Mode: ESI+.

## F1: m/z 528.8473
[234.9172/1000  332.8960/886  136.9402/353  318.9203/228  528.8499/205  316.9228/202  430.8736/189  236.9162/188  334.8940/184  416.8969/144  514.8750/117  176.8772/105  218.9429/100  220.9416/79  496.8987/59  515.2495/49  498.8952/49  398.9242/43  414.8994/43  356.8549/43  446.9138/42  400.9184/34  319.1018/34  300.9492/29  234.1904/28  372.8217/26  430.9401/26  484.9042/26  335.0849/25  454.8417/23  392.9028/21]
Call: Likely inorganic or metal-containing ion. Eluted at 29 s.

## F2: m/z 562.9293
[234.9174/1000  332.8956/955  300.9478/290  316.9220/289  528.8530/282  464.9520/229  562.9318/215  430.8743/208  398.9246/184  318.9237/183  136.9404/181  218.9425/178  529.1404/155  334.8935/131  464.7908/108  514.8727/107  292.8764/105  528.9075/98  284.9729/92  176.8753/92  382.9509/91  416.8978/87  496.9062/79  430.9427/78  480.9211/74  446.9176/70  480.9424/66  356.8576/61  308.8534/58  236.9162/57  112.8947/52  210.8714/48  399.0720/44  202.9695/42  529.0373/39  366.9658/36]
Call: Likely inorganic or metal-containing ion. Eluted at 29 s.

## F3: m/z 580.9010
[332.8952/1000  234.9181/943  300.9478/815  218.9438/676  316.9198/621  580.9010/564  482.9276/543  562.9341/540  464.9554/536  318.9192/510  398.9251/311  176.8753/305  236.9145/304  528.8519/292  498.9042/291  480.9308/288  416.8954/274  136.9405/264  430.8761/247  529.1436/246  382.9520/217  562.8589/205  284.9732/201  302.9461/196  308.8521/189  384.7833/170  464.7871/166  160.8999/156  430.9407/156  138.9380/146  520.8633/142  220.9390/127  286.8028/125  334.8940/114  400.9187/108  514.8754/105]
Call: Likely inorganic or metal-containing ion. Eluted at 29 s.

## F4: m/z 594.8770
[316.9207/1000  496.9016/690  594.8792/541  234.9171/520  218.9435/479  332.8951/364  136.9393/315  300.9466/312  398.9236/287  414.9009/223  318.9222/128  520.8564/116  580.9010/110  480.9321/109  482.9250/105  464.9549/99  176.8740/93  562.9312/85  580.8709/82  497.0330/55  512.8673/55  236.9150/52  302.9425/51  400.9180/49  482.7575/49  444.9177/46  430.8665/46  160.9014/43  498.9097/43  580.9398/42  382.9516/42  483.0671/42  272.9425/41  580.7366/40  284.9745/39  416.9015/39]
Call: Likely inorganic or metal-containing ion. Eluted at 29 s.

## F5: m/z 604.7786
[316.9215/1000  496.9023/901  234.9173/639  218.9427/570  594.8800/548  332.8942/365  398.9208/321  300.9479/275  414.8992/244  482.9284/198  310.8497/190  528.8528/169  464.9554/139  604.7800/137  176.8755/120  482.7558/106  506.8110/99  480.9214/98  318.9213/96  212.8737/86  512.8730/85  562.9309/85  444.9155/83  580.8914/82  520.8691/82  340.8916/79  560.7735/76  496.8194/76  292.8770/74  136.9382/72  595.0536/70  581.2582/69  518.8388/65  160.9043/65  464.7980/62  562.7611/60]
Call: Likely inorganic or metal-containing ion. Eluted at 29 s.

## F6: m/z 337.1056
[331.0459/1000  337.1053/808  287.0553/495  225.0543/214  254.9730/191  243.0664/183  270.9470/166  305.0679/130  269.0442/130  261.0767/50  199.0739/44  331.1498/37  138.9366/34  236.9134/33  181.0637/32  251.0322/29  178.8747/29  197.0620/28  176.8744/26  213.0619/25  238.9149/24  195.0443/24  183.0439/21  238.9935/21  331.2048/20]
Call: Best ion formula, uncertain: C18H18NaO5+. This scan alone may not settle the call. Much of the strong signal is not assigned to this ion. Eluted at 30 s.

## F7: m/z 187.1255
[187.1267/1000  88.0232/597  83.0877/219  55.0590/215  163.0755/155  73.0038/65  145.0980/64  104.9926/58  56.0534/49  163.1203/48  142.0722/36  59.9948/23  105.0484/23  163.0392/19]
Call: Best ion formula, uncertain: C9H19N2S+. The call may need more than this one scan. Much of the strong signal is not assigned to this ion. Eluted at 35 s.

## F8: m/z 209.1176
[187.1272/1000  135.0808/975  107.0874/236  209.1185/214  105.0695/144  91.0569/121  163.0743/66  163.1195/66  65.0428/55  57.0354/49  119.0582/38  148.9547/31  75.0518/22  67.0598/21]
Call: The ion is C12H17O3+. This scan alone may not settle the call. Eluted at 35 s.

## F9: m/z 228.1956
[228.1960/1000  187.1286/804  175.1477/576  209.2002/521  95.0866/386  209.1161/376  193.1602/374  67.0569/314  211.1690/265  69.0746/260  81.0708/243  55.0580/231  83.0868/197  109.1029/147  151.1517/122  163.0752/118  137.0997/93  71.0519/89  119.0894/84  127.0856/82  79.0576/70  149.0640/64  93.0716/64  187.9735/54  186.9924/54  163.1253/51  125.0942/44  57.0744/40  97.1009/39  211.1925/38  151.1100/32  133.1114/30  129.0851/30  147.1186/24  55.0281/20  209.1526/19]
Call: The ion is C13H26NO2+. Eluted at 35 s.

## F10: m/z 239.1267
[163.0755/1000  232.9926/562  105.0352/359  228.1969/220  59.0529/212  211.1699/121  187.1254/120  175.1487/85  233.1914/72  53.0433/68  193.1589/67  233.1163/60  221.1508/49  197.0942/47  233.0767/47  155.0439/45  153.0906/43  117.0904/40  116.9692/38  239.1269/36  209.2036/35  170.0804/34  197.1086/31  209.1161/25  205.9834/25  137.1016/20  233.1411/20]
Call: Best ion formula, uncertain: C13H19O4+. This scan alone may not settle the call. Much of the strong signal is not assigned to this ion. Eluted at 35 s.

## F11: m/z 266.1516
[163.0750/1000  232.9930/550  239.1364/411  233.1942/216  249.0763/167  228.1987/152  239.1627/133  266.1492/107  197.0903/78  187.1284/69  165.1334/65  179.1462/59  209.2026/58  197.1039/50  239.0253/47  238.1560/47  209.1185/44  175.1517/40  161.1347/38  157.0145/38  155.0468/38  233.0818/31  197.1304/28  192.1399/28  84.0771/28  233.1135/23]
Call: The ion is C13H25KNO2+. This ion alone may not settle the call. Much of the strong signal is not assigned to this ion. Eluted at 36 s.

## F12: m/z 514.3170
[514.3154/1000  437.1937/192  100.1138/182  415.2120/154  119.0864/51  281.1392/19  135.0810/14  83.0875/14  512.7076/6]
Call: Small ions: 135.0810 C9H11O+, 119.0864 C9H11+. Eluted at 37 s.

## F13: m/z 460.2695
[460.2696/1000 [C26H38NO6+ (precursor)]  415.2108/787 [C24H31O6+ (C2H7N lost)]  417.2180/346 [C23H31NO6+•]  119.0864/211 [C9H11+]  135.0805/113 [C9H11O+]  281.1378/86 [C15H21O5+ (C11H17NO lost)]  434.2440/43  295.1157/19  434.3140/17]
Call: Best ion formula, uncertain: C26H38NO6+. Eluted at 38 s.

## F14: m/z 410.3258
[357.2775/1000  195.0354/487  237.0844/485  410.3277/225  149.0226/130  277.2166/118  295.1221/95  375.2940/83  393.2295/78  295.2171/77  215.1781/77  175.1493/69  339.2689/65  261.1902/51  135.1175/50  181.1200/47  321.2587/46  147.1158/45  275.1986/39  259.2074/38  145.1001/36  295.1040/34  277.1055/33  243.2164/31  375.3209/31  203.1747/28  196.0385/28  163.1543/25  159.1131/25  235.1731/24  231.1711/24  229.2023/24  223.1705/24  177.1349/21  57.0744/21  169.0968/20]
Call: The ion is C24H44NO4+. Eluted at 40 s.

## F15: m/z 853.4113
[437.1939/1000 [C21H29N2O8+]  851.3957/173  438.1966/168  439.1988/125  853.4000/102]
Call: Best ion formula, uncertain: C45H61N2O14+. Eluted at 42 s.

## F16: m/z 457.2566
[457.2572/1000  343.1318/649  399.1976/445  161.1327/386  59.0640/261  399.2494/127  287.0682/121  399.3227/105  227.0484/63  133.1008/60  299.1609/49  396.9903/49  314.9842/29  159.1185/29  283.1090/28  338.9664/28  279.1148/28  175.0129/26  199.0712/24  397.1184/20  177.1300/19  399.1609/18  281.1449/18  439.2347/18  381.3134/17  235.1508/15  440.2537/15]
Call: Small ions: 161.1327 C12H17+, 133.1008 C10H13+. Eluted at 58 s.

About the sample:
Organism: Mus musculus
Sample: method: QTOF positive mode; material: plasma; treatment: control diet (maternal); time: 10.5 months of age
Data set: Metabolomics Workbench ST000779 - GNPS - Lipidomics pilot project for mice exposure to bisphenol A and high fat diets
